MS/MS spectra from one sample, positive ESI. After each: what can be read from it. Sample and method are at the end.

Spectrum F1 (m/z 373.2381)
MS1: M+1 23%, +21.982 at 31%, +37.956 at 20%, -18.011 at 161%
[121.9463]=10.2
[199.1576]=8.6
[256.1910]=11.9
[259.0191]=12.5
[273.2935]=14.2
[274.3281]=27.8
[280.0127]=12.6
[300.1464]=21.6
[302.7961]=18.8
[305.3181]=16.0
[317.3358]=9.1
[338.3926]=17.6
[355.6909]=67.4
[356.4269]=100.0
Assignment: Not annotated. Retention time: 82.6 min. Energy setting: 35.

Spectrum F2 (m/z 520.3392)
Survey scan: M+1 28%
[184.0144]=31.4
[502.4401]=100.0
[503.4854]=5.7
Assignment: Tentative composition C26H51NO7P+. This scan alone may not settle the call. Much of the strong signal is not assigned to this ion. Retention time: 82.8 min. Energy setting: 35.

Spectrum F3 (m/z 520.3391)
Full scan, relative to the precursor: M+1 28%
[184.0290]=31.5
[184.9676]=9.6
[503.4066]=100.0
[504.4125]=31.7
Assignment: Tentative composition C26H51NO7P+. Much of the strong signal is not assigned to this ion. Retention time: 82.8 min. Energy setting: 35.

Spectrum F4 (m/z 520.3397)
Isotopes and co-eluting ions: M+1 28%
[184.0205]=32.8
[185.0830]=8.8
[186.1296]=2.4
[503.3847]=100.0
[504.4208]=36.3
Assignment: Tentative composition C26H51NO7P+. This scan alone may not settle the call. Much of the strong signal is not assigned to this ion. Retention time: 82.9 min. Energy setting: 35.

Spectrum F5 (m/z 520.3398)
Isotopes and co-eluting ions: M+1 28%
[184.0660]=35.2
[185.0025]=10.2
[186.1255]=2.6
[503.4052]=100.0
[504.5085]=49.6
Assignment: Tentative composition C26H51NO7P+. Much of the strong signal is not assigned to this ion. Retention time: 82.9 min. Energy setting: 35.

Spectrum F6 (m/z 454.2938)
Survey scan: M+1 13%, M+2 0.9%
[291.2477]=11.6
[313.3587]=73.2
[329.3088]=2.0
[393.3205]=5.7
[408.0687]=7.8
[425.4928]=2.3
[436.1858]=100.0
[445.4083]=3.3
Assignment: Tentative composition C21H45NO7P+. This scan alone may not settle the call. Much of the strong signal is not assigned to this ion. Retention time: 83.0 min. Energy setting: 35.

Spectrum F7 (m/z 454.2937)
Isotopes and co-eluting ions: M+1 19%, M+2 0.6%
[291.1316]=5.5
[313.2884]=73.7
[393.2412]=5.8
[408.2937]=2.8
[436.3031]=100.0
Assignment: Tentative composition C21H45NO7P+. This scan alone may not settle the call. Much of the strong signal is not assigned to this ion. Retention time: 83.1 min. Energy setting: 35.

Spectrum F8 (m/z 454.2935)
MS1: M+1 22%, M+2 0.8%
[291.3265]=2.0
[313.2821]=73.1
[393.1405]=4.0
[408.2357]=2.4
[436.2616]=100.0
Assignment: Tentative composition C21H45NO7P+. This scan alone may not settle the call. Retention time: 83.1 min. Energy setting: 35.

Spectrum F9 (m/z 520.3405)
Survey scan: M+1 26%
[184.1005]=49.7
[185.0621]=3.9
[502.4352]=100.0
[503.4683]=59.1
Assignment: Tentative composition C26H51NO7P+. This scan alone may not settle the call. Much of the strong signal is not assigned to this ion. Retention time: 83.1 min. Energy setting: 35.

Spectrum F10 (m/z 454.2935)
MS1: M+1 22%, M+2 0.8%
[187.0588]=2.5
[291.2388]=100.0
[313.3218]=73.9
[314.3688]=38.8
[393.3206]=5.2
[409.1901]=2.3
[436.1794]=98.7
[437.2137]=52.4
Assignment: Tentative composition C21H45NO7P+. This scan alone may not settle the call. Much of the strong signal is not assigned to this ion. Retention time: 83.1 min. Energy setting: 35.

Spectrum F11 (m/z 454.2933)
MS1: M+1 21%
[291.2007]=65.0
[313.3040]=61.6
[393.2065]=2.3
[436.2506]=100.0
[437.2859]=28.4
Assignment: Tentative composition C21H45NO7P+. This scan alone may not settle the call. Much of the strong signal is not assigned to this ion. Retention time: 83.2 min. Energy setting: 35.

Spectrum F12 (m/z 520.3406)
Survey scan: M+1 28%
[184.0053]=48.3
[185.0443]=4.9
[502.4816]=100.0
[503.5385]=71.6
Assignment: Tentative composition C26H51NO7P+. This scan alone may not settle the call. Much of the strong signal is not assigned to this ion. Retention time: 83.2 min. Energy setting: 35.

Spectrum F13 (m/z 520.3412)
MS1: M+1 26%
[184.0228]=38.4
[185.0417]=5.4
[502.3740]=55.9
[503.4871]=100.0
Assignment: Tentative composition C26H51NO7P+. This scan alone may not settle the call. Much of the strong signal is not assigned to this ion. Retention time: 83.2 min. Energy setting: 35.

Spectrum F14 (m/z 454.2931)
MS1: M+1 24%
[186.9753]=3.1
[291.2096]=100.0 C15H32O3P+ loss of C6H13NO4
[292.3451]=22.4
[313.3444]=11.0
[314.3273]=35.9
[315.3849]=20.5
[410.2525]=2.0
[436.6859]=9.5
[437.2916]=43.4
[438.2215]=38.1
Assignment: Tentative composition C21H45NO7P+. This scan alone may not settle the call. (p = 0.88). Retention time: 83.3 min. Energy setting: 35.

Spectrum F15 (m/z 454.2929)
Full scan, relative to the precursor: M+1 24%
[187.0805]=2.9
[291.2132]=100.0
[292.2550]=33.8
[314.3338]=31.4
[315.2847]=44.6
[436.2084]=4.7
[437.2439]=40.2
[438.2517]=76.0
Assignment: Tentative composition C21H45NO7P+. This scan alone may not settle the call. Much of the strong signal is not assigned to this ion. Retention time: 83.3 min. Energy setting: 35.

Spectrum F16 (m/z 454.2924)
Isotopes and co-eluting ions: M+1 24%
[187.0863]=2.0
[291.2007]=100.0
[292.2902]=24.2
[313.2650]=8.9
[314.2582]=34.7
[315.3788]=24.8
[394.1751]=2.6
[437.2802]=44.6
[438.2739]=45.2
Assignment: Tentative composition C21H45NO7P+. This scan alone may not settle the call. Much of the strong signal is not assigned to this ion. Retention time: 83.4 min. Energy setting: 35.

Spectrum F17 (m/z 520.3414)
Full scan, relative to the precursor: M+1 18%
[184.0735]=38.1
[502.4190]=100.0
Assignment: Tentative composition C26H51NO7P+. This scan alone may not settle the call. Much of the strong signal is not assigned to this ion. Retention time: 83.4 min. Energy setting: 35.

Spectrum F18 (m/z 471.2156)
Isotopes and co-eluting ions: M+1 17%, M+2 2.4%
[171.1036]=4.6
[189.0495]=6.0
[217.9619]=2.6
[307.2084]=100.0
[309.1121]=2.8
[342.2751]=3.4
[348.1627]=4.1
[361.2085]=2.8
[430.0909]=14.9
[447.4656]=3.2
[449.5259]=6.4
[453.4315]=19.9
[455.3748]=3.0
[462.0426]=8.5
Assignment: Ranked ion formulas (unconfirmed): C22H35N2O7S+ 0.08. Retention time: 83.5 min. Energy setting: 35.

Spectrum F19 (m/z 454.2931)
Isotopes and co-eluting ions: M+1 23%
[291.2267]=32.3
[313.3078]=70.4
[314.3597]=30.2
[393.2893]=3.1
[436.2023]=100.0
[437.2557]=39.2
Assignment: Tentative composition C21H45NO7P+. This scan alone may not settle the call. Retention time: 83.6 min. Energy setting: 35.

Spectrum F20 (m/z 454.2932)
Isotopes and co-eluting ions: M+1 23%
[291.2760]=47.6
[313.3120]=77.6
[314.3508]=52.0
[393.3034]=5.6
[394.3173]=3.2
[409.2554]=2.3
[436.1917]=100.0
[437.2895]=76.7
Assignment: Tentative composition C21H45NO7P+. This scan alone may not settle the call. Retention time: 83.6 min. Energy setting: 35.

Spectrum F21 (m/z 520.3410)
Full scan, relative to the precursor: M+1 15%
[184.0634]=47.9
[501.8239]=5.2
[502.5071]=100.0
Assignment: Tentative composition C26H51NO7P+. This scan alone may not settle the call. Much of the strong signal is not assigned to this ion. Retention time: 83.8 min. Energy setting: 35.

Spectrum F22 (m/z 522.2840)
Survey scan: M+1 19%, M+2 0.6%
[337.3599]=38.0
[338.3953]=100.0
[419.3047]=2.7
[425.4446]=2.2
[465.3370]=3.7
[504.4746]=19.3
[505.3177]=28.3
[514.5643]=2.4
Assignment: Tentative composition C24H45NO9P+. This scan alone may not settle the call. Much of the strong signal is not assigned to this ion. Retention time: 83.8 min. Energy setting: 35.

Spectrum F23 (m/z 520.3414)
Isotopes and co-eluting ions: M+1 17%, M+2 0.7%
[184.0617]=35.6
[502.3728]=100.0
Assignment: Tentative composition C26H51NO7P+. Much of the strong signal is not assigned to this ion. Retention time: 83.9 min. Energy setting: 35.

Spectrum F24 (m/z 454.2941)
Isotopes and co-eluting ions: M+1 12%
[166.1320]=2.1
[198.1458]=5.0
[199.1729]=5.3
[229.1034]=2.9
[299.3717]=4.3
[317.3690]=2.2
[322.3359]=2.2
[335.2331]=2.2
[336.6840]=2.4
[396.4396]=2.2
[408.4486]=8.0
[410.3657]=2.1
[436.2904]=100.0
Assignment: Tentative composition C21H45NO7P+. This scan alone may not settle the call. Much of the strong signal is not assigned to this ion. Retention time: 83.9 min. Energy setting: 35.

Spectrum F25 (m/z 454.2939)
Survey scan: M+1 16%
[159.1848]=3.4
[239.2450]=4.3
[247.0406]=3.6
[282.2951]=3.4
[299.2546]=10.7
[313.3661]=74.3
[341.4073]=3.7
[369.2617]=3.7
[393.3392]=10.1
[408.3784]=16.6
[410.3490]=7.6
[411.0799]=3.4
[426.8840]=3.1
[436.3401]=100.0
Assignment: Tentative composition C21H45NO7P+. This scan alone may not settle the call. Much of the strong signal is not assigned to this ion. Retention time: 84.0 min. Energy setting: 35.

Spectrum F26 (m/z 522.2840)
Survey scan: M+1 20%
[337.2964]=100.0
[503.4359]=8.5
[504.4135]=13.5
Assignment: Tentatively the lipid LPS 18:2 (C24H44NO9P, [M+H]+). This scan alone may not settle the call. (p = 0.66). Retention time: 84.2 min. Energy setting: 35.

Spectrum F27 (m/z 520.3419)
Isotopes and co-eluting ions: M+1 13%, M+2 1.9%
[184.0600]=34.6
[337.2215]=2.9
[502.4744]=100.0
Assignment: Tentative composition C26H51NO7P+. This scan alone may not settle the call. Much of the strong signal is not assigned to this ion. Retention time: 84.3 min. Energy setting: 35.

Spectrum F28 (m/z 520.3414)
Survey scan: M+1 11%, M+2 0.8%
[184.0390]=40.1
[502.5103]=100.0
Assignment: Tentative composition C26H51NO7P+. This scan alone may not settle the call. Much of the strong signal is not assigned to this ion. Retention time: 84.3 min. Energy setting: 35.

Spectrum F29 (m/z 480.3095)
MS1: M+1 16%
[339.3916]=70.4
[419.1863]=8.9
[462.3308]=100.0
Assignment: Tentative composition C23H47NO7P+. This scan alone may not settle the call. Much of the strong signal is not assigned to this ion. Retention time: 85.4 min. Energy setting: 35.

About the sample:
Listed for the study as a whole: Petroselinum crispum, blank sample
Acquired on: LTQ-FT (Thermo Fisher Scientific)
Sample metadata: treatment: cultivation shelf grown; cultivar: Paramount; tissue: shoot; organism: Petroselinum crispum
Study: LC-MS analysis of parsley
